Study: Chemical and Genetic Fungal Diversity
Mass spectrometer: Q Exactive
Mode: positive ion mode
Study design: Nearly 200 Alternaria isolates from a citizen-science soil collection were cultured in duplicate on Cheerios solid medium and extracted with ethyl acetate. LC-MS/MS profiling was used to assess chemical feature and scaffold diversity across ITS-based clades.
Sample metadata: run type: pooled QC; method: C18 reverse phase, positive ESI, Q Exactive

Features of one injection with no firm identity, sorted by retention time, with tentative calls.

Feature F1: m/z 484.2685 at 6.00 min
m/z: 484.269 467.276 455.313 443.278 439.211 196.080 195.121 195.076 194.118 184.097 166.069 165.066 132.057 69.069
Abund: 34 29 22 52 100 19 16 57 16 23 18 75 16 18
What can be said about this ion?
Precursor loses C2H7N to 439.211. No confident formula. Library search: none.

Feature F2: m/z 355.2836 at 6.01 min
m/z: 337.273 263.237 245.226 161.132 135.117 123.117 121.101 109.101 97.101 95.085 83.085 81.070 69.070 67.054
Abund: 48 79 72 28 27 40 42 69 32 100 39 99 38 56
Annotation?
Ion C21H39O4+, likely [M+H]+ of C21H38O4; structure open.
Assigned peaks: 67.054 C5H7+; 69.070 C5H9+; 81.070 C6H9+; 83.085 C6H11+; 95.085 C7H11+; 97.101 C7H13+; 109.101 C8H13+; 121.101 C9H13+; 123.117 C9H15+; 135.117 C10H15+; 161.132 C12H17+; 245.226 C18H29+; 263.237 C18H31O+; 337.273 C21H37O3+

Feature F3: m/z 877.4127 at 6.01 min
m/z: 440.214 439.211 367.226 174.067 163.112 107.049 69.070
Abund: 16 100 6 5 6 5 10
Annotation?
Possibly a dimer of the ion at 439.211. By mass alone: 163.112 C11H15O+, 69.070 C5H9+. No confident formula. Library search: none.
